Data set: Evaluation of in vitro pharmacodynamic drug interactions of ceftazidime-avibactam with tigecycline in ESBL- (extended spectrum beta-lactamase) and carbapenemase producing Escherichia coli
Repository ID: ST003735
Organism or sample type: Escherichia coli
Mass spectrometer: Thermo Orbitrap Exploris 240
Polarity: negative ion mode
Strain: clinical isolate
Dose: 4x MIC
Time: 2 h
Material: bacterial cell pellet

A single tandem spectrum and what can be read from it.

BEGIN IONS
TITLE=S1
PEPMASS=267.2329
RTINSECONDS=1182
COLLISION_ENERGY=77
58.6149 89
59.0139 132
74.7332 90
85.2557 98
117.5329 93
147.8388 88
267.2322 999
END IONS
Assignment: Ion formula probably C17H31O2-. A better scan would help confirm this.
